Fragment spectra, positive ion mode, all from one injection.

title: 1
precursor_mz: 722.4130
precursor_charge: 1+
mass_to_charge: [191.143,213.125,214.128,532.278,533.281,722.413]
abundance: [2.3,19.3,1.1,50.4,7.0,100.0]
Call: Tentatively Antioxidant TH-1790, Cc1cc(C(C)(C)C)c(O)c(C)c1Cn1c(=O)n(Cc2c(C)cc(C(C)(C)C)c(O)c2C)c(=O)n(Cc2c(C)cc(C(C)(C)C)c(O)c2C)c1=O (C42H57N3O6, [M+Na]+). Likely class: Benzene and substituted derivatives. Retention 635 s.
Candidates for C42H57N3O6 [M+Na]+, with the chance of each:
Antioxidant TH-1790, Cc1cc(C(C)(C)C)c(O)c(C)c1Cn1c(=O)n(Cc2c(C)cc(C(C)(C)C)c(O)c2C)c(=O)n(Cc2c(C)cc(C(C)(C)C)c(O)c2C)c1=O 0.57
CCc1cc(Cn2c(=O)n(Cc3cc(CC)c(O)c(C(C)(C)C)c3)c(=O)n(Cc3cc(CC)c(O)c(C(C)(C)C)c3)c2=O)cc(C(C)(C)C)c1O 0.04
CC(C)c1cc(Cn2c(=O)n(Cc3cc(C(C)C)c(O)c(C(C)C)c3)c(=O)n(Cc3cc(C(C)C)c(O)c(C(C)C)c3)c2=O)cc(C(C)C)c1O 0.04
other 0.35
Annotated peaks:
722.413 C42H57N3NaO6+ (precursor)
213.125 C13H18NaO+
191.143 C13H19O+

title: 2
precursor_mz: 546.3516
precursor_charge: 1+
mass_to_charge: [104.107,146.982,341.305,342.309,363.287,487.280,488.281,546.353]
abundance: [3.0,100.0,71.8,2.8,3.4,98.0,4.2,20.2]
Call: A weak lead: LPC 18:0, C26H54NO7P, [M+Na]+. Retention 517 s.
Annotated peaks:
546.353 C26H54NNaO7P+ (precursor)
487.280 C23H45NaO7P+ (C3H9N lost)
341.305 C21H41O3+
146.982 C2H5NaO4P+

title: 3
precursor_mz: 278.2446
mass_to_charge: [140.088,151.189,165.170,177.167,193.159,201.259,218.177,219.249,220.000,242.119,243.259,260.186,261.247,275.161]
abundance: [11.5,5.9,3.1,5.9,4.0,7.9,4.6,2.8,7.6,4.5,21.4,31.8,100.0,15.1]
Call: Tentative composition C16H33NNaO+. This ion alone may not settle the call. Some main peaks are unassigned, so the spectrum may be mixed. Retention 552 s.

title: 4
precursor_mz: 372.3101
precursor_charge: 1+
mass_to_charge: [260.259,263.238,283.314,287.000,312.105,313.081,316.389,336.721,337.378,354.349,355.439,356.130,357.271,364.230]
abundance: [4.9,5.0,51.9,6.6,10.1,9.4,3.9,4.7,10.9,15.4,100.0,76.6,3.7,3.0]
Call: Tentative composition C21H42NO4+. Some main peaks are unassigned, so the spectrum may be mixed. Retention 515 s.

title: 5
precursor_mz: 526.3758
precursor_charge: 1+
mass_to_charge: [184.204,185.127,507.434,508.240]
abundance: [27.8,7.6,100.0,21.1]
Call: Tentative composition C26H55NO7P+. The selected precursor is its M+2 isotope peak. Retention 537 s.

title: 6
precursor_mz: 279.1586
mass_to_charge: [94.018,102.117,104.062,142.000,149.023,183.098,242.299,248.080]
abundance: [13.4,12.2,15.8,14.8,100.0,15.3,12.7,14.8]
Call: C16H23O4+; most likely C16H22O4 as [M+H]+. No structure assigned. Likely class: Benzene and substituted derivatives. Retention 572 s.
Candidates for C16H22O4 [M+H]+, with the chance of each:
Dibutyl phthalate, CCCCOC(=O)c1ccccc1C(=O)OCCCC 0.18
Diisobutyl phthalate, CC(C)COC(=O)c1ccccc1C(=O)OCC(C)C 0.06
Octyl hydrogen phthalate, CCCCCCCCOC(=O)c1ccccc1C(=O)O 0.06
other 0.70
Annotated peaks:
149.023 C8H5O3+
104.062 C8H8+•

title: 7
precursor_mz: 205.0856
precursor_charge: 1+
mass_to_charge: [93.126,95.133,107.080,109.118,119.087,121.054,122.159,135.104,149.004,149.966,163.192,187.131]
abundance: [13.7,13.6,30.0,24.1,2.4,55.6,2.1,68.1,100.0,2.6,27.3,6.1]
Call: Tentative composition C12H13O3+. A better scan would help confirm this. Some main peaks are unassigned, so the spectrum may be mixed. Retention 493 s.

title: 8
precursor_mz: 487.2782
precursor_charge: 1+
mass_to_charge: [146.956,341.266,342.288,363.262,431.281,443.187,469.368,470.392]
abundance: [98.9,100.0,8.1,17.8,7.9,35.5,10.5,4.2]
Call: Tentative composition C23H45NaO7P+. A better scan would help confirm this. Retention 545 s.

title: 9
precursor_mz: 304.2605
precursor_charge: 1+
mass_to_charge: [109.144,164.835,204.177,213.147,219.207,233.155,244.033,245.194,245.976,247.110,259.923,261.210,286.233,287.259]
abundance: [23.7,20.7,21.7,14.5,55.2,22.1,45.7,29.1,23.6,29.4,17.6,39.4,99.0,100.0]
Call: The ion is C18H35NNaO+. This ion alone may not settle the call. Retention 599 s.

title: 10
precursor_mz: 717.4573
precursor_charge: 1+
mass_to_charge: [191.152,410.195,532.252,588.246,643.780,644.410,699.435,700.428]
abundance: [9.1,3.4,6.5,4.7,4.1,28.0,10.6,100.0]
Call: Tentative composition C42H61N4O6+. A better scan would help confirm this. Retention 634 s.

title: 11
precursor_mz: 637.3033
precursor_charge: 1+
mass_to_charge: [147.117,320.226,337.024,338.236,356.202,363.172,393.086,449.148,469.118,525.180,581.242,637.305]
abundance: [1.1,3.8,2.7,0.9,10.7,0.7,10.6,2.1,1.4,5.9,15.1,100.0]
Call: Ranked ion formulas (unconfirmed): C33H51O8P2+ 0.16. Neutral losses: C4H8 to 581.242. Fragments with one fitting formula: 147.117 C11H15+. Retention 577 s.

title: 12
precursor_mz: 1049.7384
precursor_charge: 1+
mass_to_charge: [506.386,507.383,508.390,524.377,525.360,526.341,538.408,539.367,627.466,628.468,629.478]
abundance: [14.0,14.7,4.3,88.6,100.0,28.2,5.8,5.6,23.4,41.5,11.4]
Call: Tentative composition C52H109N2O14P2+. The selected precursor is its M+2 isotope peak. Retention 544 s.

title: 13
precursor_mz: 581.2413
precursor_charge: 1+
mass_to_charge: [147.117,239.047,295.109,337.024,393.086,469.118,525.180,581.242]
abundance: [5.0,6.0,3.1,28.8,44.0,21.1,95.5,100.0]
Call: Ranked ion formulas (unconfirmed): C29H43O8P2+ 0.27. Neutral losses: C4H8 to 525.180. Fragments with one fitting formula: 147.117 C11H15+. Retention 481 s.

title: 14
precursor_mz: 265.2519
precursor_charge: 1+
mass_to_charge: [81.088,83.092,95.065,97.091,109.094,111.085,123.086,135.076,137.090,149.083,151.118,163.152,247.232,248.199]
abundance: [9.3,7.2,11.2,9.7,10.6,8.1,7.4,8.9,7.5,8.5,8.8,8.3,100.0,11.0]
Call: Tentative composition C18H33O+. A better scan would help confirm this. Some main peaks are unassigned, so the spectrum may be mixed. Retention 572 s.

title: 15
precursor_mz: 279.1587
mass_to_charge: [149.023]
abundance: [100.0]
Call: C16H23O4+; most likely C16H22O4 as [M+H]+. No structure assigned. Likely class: Benzene and substituted derivatives. A better scan would help confirm this. Retention 534 s.
Candidates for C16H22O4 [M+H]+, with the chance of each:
Diisobutyl phthalate, CC(C)COC(=O)c1ccccc1C(=O)OCC(C)C 0.25
Dibutyl phthalate, CCCCOC(=O)c1ccccc1C(=O)OCCCC 0.06
Octyl hydrogen phthalate, CCCCCCCCOC(=O)c1ccccc1C(=O)O 0.04
other 0.65
Annotated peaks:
149.023 C8H5O3+

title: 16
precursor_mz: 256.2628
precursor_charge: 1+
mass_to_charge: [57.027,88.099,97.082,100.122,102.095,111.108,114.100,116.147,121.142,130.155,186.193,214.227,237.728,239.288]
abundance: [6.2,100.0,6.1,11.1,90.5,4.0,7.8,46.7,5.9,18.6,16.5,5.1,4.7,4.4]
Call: Tentative composition C16H34NO+. A better scan would help confirm this. Retention 542 s.

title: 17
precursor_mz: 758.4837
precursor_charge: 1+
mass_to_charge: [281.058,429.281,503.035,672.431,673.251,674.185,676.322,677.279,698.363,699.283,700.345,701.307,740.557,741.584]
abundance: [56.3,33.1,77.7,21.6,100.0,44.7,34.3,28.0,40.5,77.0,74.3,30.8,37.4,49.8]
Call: Tentative composition C44H64N5O6+. This ion alone may not settle the call. Some main peaks are unassigned, so the spectrum may be mixed. Retention 647 s.

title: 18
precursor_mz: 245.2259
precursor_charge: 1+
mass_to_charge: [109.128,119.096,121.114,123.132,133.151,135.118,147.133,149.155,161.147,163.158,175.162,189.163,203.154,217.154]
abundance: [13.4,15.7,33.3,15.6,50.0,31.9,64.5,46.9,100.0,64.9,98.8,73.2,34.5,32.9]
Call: The ion is C18H29+. Possibly formed in the source. Some main peaks are unassigned, so the spectrum may be mixed. Retention 490 s.

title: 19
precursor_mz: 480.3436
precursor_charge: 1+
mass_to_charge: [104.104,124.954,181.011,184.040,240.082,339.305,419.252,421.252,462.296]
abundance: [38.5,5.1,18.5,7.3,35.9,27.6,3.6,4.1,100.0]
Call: Tentative composition C24H51NO6P+. Retention 479 s.

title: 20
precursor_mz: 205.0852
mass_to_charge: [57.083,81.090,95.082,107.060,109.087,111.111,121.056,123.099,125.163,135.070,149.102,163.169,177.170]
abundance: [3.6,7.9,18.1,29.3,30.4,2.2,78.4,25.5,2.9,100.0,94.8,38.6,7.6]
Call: The ion is C12H13O3+. A better scan would help confirm this. Some main peaks are unassigned, so the spectrum may be mixed. Retention 564 s.

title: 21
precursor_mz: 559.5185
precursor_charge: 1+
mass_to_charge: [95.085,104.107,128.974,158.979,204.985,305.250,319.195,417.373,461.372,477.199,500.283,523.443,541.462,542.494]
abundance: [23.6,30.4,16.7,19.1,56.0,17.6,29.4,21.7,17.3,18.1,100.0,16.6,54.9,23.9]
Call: Tentative composition C36H67N2O2+. A better scan would help confirm this. Retention 508 s.

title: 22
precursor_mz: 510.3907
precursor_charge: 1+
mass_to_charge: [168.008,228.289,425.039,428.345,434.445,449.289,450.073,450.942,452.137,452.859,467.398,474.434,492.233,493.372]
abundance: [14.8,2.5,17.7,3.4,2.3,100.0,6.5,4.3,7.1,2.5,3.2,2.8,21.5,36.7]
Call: Tentative composition C26H57NO6P+. Some main peaks are unassigned, so the spectrum may be mixed. Retention 600 s.

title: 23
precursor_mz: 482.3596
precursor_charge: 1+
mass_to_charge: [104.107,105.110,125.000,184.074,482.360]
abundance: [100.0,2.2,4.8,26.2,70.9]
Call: Probably LPC O-16:0, C24H52NO6P, as [M+H]+. Retention 486 s.
Annotated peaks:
482.360 C24H53NO6P+ (precursor)
184.074 C5H15NO4P+
125.000 C2H6O4P+
104.107 C5H14NO+

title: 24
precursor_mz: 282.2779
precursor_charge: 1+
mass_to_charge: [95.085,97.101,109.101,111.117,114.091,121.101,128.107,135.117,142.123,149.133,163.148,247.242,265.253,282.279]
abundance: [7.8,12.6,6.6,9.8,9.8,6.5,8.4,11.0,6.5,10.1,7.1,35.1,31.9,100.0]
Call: A weak lead: FA 18:1 amide, C18H35NO, [M+H]+. Retention 565 s.
Annotated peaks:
282.279 C18H36NO+ (precursor)
265.253 C18H33O+ (NH3 lost)
247.242 C18H31+ (H2O + NH3 lost)
149.133 C11H17+
142.123 C8H16NO+
135.117 C10H15+
128.107 C7H14NO+
121.101 C9H13+
114.091 C6H12NO+
111.117 C8H15+
109.101 C8H13+
97.101 C7H13+
95.085 C7H11+

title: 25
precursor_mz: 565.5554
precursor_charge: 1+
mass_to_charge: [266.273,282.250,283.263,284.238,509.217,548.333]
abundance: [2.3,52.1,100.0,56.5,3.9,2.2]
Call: Tentative composition C36H71N2O2+. The selected precursor is its M+2 isotope peak. Retention 564 s.

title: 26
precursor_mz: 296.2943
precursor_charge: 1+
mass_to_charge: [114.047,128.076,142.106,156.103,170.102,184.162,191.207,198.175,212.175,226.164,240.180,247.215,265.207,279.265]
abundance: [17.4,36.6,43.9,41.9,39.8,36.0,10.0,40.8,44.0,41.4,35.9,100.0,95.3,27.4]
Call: Tentative composition C19H38NO+. A better scan would help confirm this. Some main peaks are unassigned, so the spectrum may be mixed. Retention 590 s.

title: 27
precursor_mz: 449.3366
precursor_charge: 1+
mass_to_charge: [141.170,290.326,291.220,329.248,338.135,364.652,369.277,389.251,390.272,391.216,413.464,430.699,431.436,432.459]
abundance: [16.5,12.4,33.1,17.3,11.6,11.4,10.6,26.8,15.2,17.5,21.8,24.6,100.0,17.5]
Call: Tentative composition C26H45N2O4+. A better scan would help confirm this. Retention 655 s.

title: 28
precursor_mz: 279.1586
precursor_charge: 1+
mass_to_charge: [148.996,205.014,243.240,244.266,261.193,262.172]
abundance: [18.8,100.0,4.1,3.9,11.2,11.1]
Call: The ion is C16H23O4+. A better scan would help confirm this. Some main peaks are unassigned, so the spectrum may be mixed. Retention 485 s.

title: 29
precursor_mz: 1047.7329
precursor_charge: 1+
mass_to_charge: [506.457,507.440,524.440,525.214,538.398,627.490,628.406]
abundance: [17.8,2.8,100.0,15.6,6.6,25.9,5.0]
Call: The ion is C52H109N2O14P2+. A better scan would help confirm this. Some main peaks are unassigned, so the spectrum may be mixed. Retention 538 s.

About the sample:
Organism or sample type: Homo sapiens
This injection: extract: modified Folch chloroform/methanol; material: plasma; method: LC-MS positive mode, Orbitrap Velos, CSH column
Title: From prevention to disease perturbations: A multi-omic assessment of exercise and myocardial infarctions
